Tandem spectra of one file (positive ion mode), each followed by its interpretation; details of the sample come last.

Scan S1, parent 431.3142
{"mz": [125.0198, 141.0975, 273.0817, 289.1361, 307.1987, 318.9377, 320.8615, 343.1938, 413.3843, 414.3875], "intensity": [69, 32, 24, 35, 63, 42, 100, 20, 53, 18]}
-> Tentative composition C27H43O4+. The call may need more than this one scan. Much of the strong signal is not assigned to this ion. Retention 2389 s.

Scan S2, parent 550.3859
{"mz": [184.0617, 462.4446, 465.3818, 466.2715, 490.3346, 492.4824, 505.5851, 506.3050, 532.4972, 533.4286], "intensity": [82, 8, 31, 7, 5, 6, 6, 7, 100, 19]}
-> The ion is C28H57NO7P+. This scan alone may not settle the call. Retention 1419 s.

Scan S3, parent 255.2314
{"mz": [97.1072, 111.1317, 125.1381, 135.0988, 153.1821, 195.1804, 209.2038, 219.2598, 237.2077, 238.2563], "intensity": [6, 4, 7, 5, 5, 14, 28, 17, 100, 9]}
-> Tentative composition C16H31O2+. Much of the strong signal is not assigned to this ion. Retention 1147 s.

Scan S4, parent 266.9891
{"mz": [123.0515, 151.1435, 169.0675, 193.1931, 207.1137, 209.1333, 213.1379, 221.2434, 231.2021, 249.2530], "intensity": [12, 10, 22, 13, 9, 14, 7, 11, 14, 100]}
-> Reads as inorganic or metal-containing ion. This scan alone may not settle the call. Retention 1618 s.

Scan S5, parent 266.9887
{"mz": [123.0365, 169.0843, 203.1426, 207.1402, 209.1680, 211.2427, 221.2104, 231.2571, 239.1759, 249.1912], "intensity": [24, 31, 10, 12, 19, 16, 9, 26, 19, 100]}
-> Reads as inorganic or metal-containing ion. This scan alone may not settle the call. Retention 1817 s.

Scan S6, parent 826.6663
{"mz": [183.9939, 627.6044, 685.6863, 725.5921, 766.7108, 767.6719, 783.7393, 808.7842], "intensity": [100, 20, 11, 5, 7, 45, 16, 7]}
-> Tentative composition C48H93NO7P+. Another ion of the same compound would help confirm this. Retention 3873 s.
Assigned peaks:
  685.6863 C47H89O2+ loss of CH4NO5P
  627.6044 C43H79O2+ loss of C5H14NO5P

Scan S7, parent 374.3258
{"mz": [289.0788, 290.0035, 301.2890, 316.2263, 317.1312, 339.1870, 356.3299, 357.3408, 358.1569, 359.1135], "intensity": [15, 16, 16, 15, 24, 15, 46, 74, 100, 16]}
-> Tentative composition C21H44NO4+. Much of the strong signal is not assigned to this ion. Retention 1528 s.

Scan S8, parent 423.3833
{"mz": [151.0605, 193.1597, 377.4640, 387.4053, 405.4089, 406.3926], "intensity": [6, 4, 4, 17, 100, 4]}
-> The ion is C27H51O3+. This scan alone may not settle the call. Much of the strong signal is not assigned to this ion. Retention 1499 s.

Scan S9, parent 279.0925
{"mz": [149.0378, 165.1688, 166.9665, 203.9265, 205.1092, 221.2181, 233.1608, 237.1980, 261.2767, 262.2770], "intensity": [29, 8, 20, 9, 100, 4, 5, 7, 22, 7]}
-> Tentative formulas, best first: C10H20N2O3PS+ (score 0.11, explains 41%). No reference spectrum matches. Retention 2808 s.

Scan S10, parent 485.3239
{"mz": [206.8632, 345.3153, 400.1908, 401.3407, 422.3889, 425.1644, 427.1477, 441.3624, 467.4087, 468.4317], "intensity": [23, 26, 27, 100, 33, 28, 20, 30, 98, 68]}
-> Tentative composition C30H45O5+. Retention 1500 s.

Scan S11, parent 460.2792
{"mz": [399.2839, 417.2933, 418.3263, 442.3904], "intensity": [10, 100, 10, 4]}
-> The ion is C21H44NNaO6P+. Another ion of the same compound would help confirm this. Much of the strong signal is not assigned to this ion. Retention 1285 s.

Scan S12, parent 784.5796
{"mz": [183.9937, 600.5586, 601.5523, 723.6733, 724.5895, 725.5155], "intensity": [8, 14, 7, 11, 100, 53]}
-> Tentative composition C44H83NO8P+. This scan alone may not settle the call. Retention 3376 s.

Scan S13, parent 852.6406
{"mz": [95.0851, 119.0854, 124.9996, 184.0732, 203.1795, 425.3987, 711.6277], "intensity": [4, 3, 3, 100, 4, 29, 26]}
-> Tentative composition C49H91NO8P+. This scan alone may not settle the call. Retention 3868 s.
Assigned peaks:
  711.6277 C47H83O4+ loss of C2H8NO4P
  425.3987 C27H53O3+
  203.1795 C15H23+
  184.0732 C5H15NO4P+

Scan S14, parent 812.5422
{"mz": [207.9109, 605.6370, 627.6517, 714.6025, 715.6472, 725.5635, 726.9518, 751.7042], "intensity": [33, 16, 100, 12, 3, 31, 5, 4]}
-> Tentative composition C44H79NO10P+. Much of the strong signal is not assigned to this ion. Retention 1527 s.

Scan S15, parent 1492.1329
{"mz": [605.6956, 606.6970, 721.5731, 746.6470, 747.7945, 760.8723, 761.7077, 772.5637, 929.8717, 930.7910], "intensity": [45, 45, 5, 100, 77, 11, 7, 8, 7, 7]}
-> Tentative composition C82H161N2O16P2+. Another ion of the same compound would help confirm this. Much of the strong signal is not assigned to this ion. Retention 3558 s.

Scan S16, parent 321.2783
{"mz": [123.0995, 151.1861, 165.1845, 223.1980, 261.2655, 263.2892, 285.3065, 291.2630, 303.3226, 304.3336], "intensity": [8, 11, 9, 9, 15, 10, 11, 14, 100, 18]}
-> Tentative composition C21H37O2+. Retention 950 s.

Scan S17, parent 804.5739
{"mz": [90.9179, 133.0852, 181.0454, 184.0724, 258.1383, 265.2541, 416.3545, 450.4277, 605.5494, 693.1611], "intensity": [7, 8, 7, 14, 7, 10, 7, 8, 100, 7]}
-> Tentative composition C43H83NO10P+. Retention 1248 s.
Assigned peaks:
  605.5494 C39H73O4+ loss of C4H10NO6P
  450.4277 C29H56NO2+
  184.0724 C5H15NO4P+
Ranked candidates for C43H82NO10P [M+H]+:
  PT(18:0/18:1(9Z)), CCCCCCCCC=CCCCCCCCC(=O)OC(COC(=O)CCCCCCCCCCCCCCCCC)COP(=O)(O)OC(C)C(N)C(=O)O, p=0.21
  CCCCCCCCC=CCCCCCCCC(=O)OC(COC(=O)CCCCCCCCCCCCCCCCC)COP(=O)(O)OCC(NC)C(=O)O, p=0.04
  something else, p=0.75

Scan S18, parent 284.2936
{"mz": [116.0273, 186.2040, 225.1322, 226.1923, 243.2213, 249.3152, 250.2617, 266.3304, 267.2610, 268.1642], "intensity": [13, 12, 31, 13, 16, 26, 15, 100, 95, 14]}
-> Tentative composition C18H38NO+. Retention 2154 s.

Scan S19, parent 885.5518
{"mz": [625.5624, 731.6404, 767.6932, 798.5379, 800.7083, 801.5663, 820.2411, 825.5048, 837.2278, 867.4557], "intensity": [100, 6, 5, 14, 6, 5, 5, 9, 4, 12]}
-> Tentative composition C47H82O13P+. This scan alone may not settle the call. Retention 2571 s.

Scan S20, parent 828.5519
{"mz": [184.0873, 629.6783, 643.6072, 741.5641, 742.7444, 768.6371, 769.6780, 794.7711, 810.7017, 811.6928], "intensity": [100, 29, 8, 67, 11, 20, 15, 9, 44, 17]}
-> Tentative composition C48H79NO8P+. Retention 2795 s.

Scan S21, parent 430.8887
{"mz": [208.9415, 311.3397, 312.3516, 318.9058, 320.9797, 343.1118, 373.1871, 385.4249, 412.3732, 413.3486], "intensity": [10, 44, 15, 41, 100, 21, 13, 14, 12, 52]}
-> Reads as inorganic or metal-containing ion. This scan alone may not settle the call. Retention 2192 s.

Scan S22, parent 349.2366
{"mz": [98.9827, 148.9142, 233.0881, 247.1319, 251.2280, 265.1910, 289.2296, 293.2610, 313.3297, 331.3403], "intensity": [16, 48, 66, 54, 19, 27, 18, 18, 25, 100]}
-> Tentative composition C21H33O4+. Much of the strong signal is not assigned to this ion. Retention 1488 s.

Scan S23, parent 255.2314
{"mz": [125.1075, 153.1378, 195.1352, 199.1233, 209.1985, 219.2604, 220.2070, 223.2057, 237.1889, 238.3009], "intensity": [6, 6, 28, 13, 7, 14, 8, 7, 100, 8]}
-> Tentative composition C16H31O2+. Another ion of the same compound would help confirm this. Much of the strong signal is not assigned to this ion. Retention 1077 s.

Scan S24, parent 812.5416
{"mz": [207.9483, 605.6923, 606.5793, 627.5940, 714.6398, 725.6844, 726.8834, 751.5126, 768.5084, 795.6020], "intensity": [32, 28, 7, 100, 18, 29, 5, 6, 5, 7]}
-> Tentative composition C44H79NO10P+. Retention 1465 s.

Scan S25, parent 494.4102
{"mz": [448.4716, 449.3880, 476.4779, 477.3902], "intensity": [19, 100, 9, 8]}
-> Precursor loses CH3NO to 449.3880. Tentative formulas, best first: C32H52N3O+ (score 0.10, explains 38%). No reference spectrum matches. Retention 2792 s.

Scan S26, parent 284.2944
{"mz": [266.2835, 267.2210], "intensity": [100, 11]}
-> Ion C18H38NO+, likely [M+H]+ of C18H37NO; structure open. Retention 1093 s.
Assigned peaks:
  266.2835 C18H36N+ loss of H2O

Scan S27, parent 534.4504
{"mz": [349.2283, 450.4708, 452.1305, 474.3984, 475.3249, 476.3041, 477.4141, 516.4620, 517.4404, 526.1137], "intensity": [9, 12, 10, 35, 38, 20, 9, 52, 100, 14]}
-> Tentative composition C33H60NO4+. Retention 5029 s.

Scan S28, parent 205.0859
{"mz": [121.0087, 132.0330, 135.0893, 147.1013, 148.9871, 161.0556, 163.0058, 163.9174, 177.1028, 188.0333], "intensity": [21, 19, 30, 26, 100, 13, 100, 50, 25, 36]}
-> Formula: undetermined. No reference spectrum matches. Retention 2076 s.

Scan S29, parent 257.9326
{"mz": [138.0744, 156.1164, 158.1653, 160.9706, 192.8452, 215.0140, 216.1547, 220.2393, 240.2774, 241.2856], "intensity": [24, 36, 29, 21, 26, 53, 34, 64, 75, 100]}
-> Formula: undetermined. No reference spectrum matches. Retention 639 s.

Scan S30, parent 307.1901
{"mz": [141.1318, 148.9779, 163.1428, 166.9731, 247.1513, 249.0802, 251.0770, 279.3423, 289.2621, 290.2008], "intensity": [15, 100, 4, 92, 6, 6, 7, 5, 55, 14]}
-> Tentative composition C18H27O4+. Possibly formed in the source. Much of the strong signal is not assigned to this ion. Retention 2645 s.

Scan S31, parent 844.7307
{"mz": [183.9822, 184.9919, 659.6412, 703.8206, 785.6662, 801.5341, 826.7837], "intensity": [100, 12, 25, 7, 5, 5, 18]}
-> Tentative composition C49H100N2O6P+. The selected precursor is its M+1 isotope peak. Retention 3904 s.

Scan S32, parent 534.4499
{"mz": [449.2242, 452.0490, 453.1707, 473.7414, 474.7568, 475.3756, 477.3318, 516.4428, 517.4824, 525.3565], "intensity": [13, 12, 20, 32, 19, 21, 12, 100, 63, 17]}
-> Tentative composition C33H60NO4+. Retention 5320 s.

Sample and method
Sample origin: Homo sapiens
Mass spectrometer: LTQ Orbitrap Velos
Material: Calu-3 2B4 cells
Method: lipidomics, positive mode
Treatment: mock infection
Time: 0 hours
Project: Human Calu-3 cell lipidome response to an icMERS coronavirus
